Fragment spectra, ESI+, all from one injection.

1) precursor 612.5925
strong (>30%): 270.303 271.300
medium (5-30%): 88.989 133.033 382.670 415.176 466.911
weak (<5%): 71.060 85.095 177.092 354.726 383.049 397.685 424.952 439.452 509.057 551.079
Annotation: Ion formula probably C38H78NO4+. Much of the strong signal is not assigned to this ion. It comes off at 991 s.

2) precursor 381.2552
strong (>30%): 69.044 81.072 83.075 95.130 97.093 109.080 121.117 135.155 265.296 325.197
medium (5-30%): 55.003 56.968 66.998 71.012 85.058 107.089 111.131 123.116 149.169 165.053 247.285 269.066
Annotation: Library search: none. No confident formula. It comes off at 991 s.

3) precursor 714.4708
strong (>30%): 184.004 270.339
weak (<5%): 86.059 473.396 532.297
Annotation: Ion formula probably C38H69NO9P+. This scan alone may not settle the call. It comes off at 992 s.

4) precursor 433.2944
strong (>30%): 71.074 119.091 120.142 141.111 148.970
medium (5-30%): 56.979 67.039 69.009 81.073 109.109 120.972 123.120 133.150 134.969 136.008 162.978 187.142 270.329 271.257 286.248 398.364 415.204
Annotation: Ion formula probably C26H41O5+. This scan alone may not settle the call. Much of the strong signal is not assigned to this ion. It comes off at 992 s.

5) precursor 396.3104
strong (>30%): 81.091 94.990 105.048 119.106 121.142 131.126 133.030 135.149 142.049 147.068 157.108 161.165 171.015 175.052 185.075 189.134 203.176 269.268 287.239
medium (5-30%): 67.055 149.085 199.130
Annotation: Ion formula probably C23H42NO4+. This scan alone may not settle the call. Much of the strong signal is not assigned to this ion. It comes off at 992 s.

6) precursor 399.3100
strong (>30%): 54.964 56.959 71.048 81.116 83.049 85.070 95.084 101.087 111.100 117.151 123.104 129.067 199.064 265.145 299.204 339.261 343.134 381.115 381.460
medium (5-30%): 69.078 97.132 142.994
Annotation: Ion formula probably C23H43O5+. This scan alone may not settle the call. Much of the strong signal is not assigned to this ion. It comes off at 992 s.

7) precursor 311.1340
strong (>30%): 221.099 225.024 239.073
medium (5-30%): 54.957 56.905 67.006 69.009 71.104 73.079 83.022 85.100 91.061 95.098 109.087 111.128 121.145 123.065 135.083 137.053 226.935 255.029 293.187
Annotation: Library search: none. No confident formula. It comes off at 993 s.

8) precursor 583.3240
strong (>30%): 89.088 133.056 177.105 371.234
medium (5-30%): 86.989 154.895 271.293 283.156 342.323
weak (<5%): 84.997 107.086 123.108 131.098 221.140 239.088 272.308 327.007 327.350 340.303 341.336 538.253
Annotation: Ion formula probably C27H52O11P+. This scan alone may not settle the call. Much of the strong signal is not assigned to this ion. It comes off at 993 s.

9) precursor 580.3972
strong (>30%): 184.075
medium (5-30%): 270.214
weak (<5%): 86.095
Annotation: Ion C29H59NO8P+, likely [M+H]+ of C29H58NO8P; structure open. Likely class: Glycerophospholipids. It comes off at 993 s.
Fragment ions: m/z 184.075 C12H10NO+

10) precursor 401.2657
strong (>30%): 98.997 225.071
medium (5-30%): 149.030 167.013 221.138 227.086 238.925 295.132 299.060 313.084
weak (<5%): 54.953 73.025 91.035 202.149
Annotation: Composition C23H38NaO4+; not identified further. Another ion of the same compound would help confirm this. Much of the strong signal is not assigned to this ion. It comes off at 993 s.

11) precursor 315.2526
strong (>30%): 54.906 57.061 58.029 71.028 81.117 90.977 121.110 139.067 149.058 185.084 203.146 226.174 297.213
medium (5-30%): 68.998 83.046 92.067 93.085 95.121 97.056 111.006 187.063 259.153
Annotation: Composition C18H35O4+; not identified further. This scan alone may not settle the call. Much of the strong signal is not assigned to this ion. It comes off at 994 s.

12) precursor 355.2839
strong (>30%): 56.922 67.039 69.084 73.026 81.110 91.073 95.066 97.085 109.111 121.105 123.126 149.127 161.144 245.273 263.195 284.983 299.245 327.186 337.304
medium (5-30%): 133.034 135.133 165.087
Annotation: Ion formula probably C21H39O4+. This scan alone may not settle the call. Much of the strong signal is not assigned to this ion. It comes off at 994 s.

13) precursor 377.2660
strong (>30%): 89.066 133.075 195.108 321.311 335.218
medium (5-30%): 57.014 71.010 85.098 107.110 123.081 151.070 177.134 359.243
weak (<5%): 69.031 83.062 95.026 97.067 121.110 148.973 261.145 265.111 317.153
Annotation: Ion formula probably C21H38NaO4+. Another ion of the same compound would help confirm this. It comes off at 994 s.

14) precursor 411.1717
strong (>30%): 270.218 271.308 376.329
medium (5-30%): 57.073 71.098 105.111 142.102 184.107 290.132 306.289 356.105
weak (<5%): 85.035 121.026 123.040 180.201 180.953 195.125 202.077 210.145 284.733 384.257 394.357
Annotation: Composition C24H28O4P+; not identified further. This scan alone may not settle the call. Much of the strong signal is not assigned to this ion. It comes off at 994 s.

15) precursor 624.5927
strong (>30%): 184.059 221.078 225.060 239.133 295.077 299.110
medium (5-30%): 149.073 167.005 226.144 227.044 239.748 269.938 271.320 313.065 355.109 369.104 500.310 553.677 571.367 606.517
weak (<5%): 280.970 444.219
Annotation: Ion formula probably C39H78NO4+. Much of the strong signal is not assigned to this ion. It comes off at 994 s.

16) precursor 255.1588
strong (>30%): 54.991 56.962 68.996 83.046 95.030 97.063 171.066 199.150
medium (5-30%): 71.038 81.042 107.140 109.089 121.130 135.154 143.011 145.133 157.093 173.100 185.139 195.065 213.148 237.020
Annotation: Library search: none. No confident formula. Mass differences fit C2H2O to 213.148. It comes off at 994 s.

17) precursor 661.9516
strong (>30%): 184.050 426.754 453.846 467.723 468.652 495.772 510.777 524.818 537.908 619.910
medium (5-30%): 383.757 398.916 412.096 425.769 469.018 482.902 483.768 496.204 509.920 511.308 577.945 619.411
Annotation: Reads as inorganic or metal-containing ion. It comes off at 995 s.

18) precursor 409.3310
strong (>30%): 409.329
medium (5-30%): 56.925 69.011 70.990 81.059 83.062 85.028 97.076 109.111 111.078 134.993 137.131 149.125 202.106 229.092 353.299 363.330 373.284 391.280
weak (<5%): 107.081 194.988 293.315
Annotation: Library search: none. No confident formula. It comes off at 995 s.

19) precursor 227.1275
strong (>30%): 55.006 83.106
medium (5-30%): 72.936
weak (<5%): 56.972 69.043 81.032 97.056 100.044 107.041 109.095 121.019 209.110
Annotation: Composition C12H19O4+; not identified further. This scan alone may not settle the call. Much of the strong signal is not assigned to this ion. It comes off at 997 s.

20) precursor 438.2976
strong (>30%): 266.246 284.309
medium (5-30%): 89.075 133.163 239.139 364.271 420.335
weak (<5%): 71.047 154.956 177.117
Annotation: Probably LPE O-16:1, C21H44NO6P, as [M+H]+. This scan alone may not settle the call. It comes off at 997 s.
Fragment ions: m/z 239.139 C10H24O4P+; m/z 266.246 C17H32NO+

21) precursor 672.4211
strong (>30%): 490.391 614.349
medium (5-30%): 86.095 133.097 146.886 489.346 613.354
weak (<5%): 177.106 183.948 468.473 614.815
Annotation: Probably PC 25:1;O, C33H64NO9P, as [M+Na]+. It comes off at 997 s.

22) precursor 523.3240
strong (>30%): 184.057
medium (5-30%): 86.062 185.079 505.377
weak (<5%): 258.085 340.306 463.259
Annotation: Ion C27H48NaO8+, likely [M+Na]+ of C27H48O8; structure open. This scan alone may not settle the call. It comes off at 998 s.
Ranked candidates for C27H48O8 [M+Na]+: 19% 2,3-diacetyloxypropyl 12-acetyloxyoctadecanoate, CCCCCCC(CCCCCCCCCCC(=O)OCC(COC(C)=O)OC(C)=O)OC(C)=O; 7% 2,3-diacetyloxypropyl 3-acetyloxyoctadecanoate, CCCCCCCCCCCCCCCC(CC(=O)OCC(COC(C)=O)OC(C)=O)OC(C)=O; 4% 2,3-diacetyloxypropyl 10-acetyloxyoctadecanoate, CCCCCCCCC(CCCCCCCCC(=O)OCC(COC(C)=O)OC(C)=O)OC(C)=O; 4% 2,3-diacetyloxypropyl 9-acetyloxyoctadecanoate, CCCCCCCCCC(CCCCCCCC(=O)OCC(COC(C)=O)OC(C)=O)OC(C)=O; 4% CCCCCCCC(CCCCCCCCCC(=O)OCC(COC(C)=O)OC(C)=O)OC(C)=O; 62% not listed

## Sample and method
Organism or sample type: Homo sapiens
Instrument: Orbitrap Eclipse
Material: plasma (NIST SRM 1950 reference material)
Method: MS/MS in quadrupole linear ion trap
Project: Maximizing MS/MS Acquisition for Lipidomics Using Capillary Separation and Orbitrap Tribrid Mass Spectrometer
